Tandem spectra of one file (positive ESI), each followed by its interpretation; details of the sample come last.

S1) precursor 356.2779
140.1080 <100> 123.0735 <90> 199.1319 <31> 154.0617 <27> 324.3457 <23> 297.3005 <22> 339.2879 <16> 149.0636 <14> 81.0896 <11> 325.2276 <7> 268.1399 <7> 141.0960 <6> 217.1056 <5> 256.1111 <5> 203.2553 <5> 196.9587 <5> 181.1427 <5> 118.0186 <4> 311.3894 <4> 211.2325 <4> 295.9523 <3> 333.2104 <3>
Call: Tentative composition C20H38NO4+. Retention time: 9.8 min.

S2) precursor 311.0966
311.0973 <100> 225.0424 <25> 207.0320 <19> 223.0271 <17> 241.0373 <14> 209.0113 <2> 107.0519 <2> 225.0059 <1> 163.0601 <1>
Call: Reads as siloxane background ion. Retention time: 8.2 min.

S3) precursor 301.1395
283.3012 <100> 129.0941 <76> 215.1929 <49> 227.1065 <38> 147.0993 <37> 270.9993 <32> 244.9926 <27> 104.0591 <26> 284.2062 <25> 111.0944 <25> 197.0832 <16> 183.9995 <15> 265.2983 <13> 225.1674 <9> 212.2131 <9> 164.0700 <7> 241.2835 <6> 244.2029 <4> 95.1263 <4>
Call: Ion formula C16H22NaO4+; adduct and structure open. This scan alone may not settle the call. Retention time: 8.9 min.

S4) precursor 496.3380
478.3298 <100>[C24H49NO6P+ (loss of H2O)] 184.0296 <44> 479.3856 <16> 104.0280 <12> 283.3008 <4> 342.2994 <4> 356.3459 <3> 140.0276 <3> 464.3690 <1>
Call: Tentative composition C24H51NO7P+. This scan alone may not settle the call. Retention time: 8.5 min.

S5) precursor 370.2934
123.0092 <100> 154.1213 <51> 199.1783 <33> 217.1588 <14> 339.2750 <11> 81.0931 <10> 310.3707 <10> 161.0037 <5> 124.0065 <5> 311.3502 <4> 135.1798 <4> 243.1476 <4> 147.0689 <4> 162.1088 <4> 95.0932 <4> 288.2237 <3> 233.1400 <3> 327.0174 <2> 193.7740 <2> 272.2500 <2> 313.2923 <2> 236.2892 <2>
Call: Tentative composition C21H40NO4+. Retention time: 8.2 min.

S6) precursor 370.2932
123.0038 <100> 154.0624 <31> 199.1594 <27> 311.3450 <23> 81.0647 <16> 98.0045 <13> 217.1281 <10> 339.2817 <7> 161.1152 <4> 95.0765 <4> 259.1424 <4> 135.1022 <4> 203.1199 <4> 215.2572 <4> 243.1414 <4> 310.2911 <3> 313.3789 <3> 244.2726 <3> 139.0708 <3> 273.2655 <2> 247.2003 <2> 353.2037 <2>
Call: Tentative composition C21H40NO4+. This scan alone may not settle the call. Much of the strong signal is not assigned to this ion. Retention time: 9.1 min.

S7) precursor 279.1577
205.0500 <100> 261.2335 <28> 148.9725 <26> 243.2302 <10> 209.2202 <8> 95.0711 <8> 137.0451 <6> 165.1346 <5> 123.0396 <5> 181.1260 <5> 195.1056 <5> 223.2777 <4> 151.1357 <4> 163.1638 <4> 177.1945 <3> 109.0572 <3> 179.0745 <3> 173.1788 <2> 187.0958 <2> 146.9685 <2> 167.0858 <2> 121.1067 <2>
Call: Ion formula C16H23O4+; adduct and structure open. This scan alone may not settle the call. Much of the strong signal is not assigned to this ion. Retention time: 8.2 min.

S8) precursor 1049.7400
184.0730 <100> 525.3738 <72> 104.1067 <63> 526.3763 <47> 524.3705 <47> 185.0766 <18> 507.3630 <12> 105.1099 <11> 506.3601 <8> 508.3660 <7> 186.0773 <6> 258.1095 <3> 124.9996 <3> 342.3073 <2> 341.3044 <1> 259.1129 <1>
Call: Tentative composition C52H109N2O14P2+. What was isolated is the M+2 isotope of that ion. Retention time: 9.0 min.

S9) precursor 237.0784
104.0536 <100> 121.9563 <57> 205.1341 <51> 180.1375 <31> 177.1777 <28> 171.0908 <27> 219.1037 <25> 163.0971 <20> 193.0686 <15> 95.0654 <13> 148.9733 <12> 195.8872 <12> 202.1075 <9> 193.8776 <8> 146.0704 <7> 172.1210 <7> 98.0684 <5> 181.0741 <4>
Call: Fragments with one fitting formula: 171.0908 C11H11N2+, 146.0704 C8H8N3+. Formula: undetermined. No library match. Retention time: 10.0 min.

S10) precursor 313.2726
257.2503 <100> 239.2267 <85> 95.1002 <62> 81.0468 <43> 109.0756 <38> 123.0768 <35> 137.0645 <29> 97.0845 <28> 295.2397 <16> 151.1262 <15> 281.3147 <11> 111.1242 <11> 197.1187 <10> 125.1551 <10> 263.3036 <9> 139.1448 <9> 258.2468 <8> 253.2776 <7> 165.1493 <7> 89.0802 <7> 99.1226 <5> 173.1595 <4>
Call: Ion formula C19H37O3+; adduct and structure open. This scan alone may not settle the call. Much of the strong signal is not assigned to this ion. Retention time: 9.6 min.

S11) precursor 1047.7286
524.3702 <100> 184.0729 <91>[C5H15NO4P+] 104.1066 <54>[C5H14NO+] 506.3596 <19> 258.1091 <3> 341.3033 <3> 124.9995 <2> 538.3871 <2>
Call: Ion formula C52H109N2O14P2+; adduct and structure open. Class: Glycerophospholipids. Retention time: 9.1 min.

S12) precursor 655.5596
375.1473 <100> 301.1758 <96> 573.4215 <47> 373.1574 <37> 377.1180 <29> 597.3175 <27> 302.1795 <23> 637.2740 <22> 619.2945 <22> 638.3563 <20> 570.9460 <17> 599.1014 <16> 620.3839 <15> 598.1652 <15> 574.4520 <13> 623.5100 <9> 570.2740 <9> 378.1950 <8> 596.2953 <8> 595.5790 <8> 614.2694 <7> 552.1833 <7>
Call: Tentative composition C38H75N2O6+. This scan alone may not settle the call. Retention time: 8.8 min.

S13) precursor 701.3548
401.2078 <100>[C20H34O6P+] 245.0932 <37>[C11H18O4P+] 241.0621 <21>[C11H14O4P+] 189.0307 <14>[C7H10O4P+] 301.1556 <4> 371.1972 <2> 345.1449 <2> 701.3548 <2>[C35H59O10P2+ precursor] 297.1241 <2> 315.1349 <2> 101.0593 <1> 184.0731 <1> 313.1564 <1>
Call: Tentative composition C35H59O10P2+. Retention time: 8.5 min.

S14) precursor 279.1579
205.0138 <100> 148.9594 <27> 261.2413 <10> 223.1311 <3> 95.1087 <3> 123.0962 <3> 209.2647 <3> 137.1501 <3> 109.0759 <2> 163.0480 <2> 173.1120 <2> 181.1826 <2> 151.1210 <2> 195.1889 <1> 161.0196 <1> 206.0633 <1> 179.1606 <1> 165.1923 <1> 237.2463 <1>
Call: Ion formula C16H23O4+; adduct and structure open. This scan alone may not settle the call. Much of the strong signal is not assigned to this ion. Retention time: 9.2 min.

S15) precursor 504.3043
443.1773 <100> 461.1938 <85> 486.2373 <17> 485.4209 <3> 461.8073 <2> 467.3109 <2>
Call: Ion formula C23H48NNaO7P+; adduct and structure open. This scan alone may not settle the call. Much of the strong signal is not assigned to this ion. Retention time: 9.3 min.

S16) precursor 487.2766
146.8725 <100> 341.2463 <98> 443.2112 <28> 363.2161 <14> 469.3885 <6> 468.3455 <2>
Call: Tentative composition C23H45NaO7P+. This scan alone may not settle the call. Retention time: 9.0 min.

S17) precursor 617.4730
337.1978 <100>[C17H30NaO5+] 339.2251 <83> 599.4348 <10> 338.2377 <8> 532.3155 <4> 600.5209 <4> 335.1629 <4> 559.2952 <4> 557.2973 <3> 598.4862 <2>
Call: Tentative composition C36H66NaO6+. This scan alone may not settle the call. Retention time: 8.4 min.

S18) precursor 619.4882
619.4893 <100>[C36H68NaO6+ precursor] 339.2500 <59>[C18H36NaO4+] 337.2345 <5>[C18H34NaO4+] 338.2377 <2> 303.2290 <1>
Call: Tentative composition C36H68NaO6+. This scan alone may not settle the call. Retention time: 8.8 min.

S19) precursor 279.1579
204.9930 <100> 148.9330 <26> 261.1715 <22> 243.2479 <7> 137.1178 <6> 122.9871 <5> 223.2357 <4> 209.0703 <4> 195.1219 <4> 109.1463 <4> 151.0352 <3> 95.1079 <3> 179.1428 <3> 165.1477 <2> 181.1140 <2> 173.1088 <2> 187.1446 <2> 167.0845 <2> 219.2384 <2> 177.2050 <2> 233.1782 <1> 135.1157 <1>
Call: Ion formula C16H23O4+; adduct and structure open. This scan alone may not settle the call. Much of the strong signal is not assigned to this ion. Retention time: 8.8 min.

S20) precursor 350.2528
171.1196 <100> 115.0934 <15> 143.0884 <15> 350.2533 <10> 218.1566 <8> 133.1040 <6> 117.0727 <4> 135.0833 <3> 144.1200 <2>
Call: Candidate ion formulas, none certain: C18H40NOS2+ 0.15. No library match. Retention time: 8.9 min.

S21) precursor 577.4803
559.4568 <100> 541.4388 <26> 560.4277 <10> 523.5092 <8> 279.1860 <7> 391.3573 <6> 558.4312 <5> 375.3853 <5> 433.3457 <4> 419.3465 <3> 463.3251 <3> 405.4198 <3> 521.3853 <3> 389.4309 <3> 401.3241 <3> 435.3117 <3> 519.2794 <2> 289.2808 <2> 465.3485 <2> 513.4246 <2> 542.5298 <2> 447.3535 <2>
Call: Tentative composition C36H65O5+. This scan alone may not settle the call. Much of the strong signal is not assigned to this ion. Retention time: 8.4 min.

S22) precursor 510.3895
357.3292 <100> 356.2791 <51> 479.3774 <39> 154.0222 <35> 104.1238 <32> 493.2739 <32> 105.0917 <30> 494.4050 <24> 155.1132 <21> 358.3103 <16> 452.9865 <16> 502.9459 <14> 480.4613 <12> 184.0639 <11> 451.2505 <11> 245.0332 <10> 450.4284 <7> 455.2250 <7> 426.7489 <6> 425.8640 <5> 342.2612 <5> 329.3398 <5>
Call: Ion formula C26H57NO6P+; adduct and structure open. This scan alone may not settle the call. Retention time: 9.9 min.

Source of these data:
Source: Homo sapiens
MS platform: LTQ Velos ETD
Sample: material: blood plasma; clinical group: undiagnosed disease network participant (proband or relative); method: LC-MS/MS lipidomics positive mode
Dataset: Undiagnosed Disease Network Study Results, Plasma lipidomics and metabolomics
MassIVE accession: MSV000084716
